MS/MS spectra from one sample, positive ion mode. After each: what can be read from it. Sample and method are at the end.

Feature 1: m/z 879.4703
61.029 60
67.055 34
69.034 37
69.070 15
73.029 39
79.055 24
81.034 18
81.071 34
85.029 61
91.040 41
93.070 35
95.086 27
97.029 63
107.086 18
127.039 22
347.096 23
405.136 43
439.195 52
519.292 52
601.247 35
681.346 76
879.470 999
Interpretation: By mass alone: 127.039 C6H7O3+, 107.086 C8H11+, 97.029 C5H5O2+, 95.086 C7H11+, 93.070 C7H9+, 91.040 C3H7O3+, 85.029 C4H5O2+, 81.034 C5H5O+, 79.055 C6H7+, 69.070 C5H9+. Collision energy 27.5.

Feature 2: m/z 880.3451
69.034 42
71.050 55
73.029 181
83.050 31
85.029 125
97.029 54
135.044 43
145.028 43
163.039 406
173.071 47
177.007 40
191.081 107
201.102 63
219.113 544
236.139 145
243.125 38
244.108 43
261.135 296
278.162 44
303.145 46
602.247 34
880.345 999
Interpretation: By mass alone: 97.029 C5H5O2+, 85.029 C4H5O2+. Collision energy 27.5.

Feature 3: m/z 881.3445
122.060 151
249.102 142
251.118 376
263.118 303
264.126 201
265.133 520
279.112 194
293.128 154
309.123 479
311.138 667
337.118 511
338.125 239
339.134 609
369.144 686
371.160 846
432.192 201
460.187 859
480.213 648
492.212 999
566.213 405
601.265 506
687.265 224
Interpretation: By mass alone: 122.060 C7H8NO+. Collision energy 27.5.

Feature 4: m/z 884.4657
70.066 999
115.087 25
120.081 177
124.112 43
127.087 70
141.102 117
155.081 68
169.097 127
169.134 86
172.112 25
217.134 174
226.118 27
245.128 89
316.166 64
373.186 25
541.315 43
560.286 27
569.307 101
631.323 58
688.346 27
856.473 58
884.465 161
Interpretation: Best ion formula, uncertain: C46H62N9O9+. Class: Carboxylic acids and derivatives. Estimated probability 0.60. Collision energy 27.5.
Annotated peaks: 70.066: C4H8N+ | 120.081: C8H10N+ | 124.112: C8H14N+ | 127.087: C6H11N2O+ | 141.102: C7H13N2O+ | 155.081: C7H11N2O2+ | 169.097: C8H13N2O2+ | 169.134: C9H17N2O+ | 217.134: C13H17N2O+ | 245.128: C14H17N2O2+ | 316.166: C17H22N3O3+ | 856.473: C45H62N9O8+ | 884.465: C46H62N9O9+ (precursor)

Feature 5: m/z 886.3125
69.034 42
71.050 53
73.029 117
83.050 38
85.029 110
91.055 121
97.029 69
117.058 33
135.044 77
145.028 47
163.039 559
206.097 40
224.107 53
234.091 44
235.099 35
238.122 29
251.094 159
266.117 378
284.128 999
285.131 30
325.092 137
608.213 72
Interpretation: Best ion formula, uncertain: C43H52NO19+. Estimated probability 0.60. Collision energy 27.5.
Annotated peaks: 69.034: C4H5O+ | 71.050: C4H7O+ | 73.029: C3H5O2+ | 85.029: C4H5O2+ | 91.055: C7H7+ | 97.029: C5H5O2+ | 135.044: C8H7O2+ | 145.028: C9H5O2+ | 163.039: C9H7O3+ | 206.097: C15H12N+ | 224.107: C15H14NO+ | 234.091: C16H12NO+ | 251.094: C16H13NO2+• | 266.117: C17H16NO2+ | 284.128: C17H18NO3+ | 325.092: C15H17O8+ | 608.213: C32H34NO11+

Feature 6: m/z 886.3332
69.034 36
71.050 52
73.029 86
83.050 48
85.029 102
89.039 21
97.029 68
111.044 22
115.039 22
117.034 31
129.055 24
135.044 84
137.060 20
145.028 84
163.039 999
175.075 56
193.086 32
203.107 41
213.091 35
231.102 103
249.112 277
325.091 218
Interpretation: Best ion formula, uncertain: C40H56NO21+. Estimated probability 0.63. Collision energy 27.5.
Annotated peaks: 71.050: C4H7O+ | 73.029: C3H5O2+ | 83.050: C5H7O+ | 85.029: C4H5O2+ | 97.029: C5H5O2+ | 135.044: C8H7O2+ | 145.028: C9H5O2+ | 163.039: C9H7O3+ | 175.075: C11H11O2+ | 203.107: C13H15O2+ | 231.102: C14H15O3+ | 249.112: C14H17O4+ | 325.091: C15H17O8+

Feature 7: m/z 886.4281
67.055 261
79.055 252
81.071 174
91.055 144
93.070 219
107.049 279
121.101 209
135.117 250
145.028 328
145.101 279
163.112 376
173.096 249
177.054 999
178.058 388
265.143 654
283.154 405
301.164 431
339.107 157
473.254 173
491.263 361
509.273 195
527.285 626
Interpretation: By mass alone: 163.112 C11H15O+, 145.101 C11H13+, 135.117 C10H15+, 121.101 C9H13+, 107.049 C7H7O+, 93.070 C7H9+, 91.055 C7H7+, 81.071 C6H9+, 79.055 C6H7+. Collision energy 27.5.

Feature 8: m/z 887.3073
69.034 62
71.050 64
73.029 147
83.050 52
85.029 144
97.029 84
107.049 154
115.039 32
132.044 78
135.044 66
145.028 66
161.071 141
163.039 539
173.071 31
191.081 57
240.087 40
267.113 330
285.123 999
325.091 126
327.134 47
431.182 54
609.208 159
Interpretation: By mass alone: 107.049 C7H7O+, 97.029 C5H5O2+, 85.029 C4H5O2+, 83.050 C5H7O+. Collision energy 27.5.

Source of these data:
Organism listed for the study: Leonurus japonicus
MS platform: Q Exactive
Data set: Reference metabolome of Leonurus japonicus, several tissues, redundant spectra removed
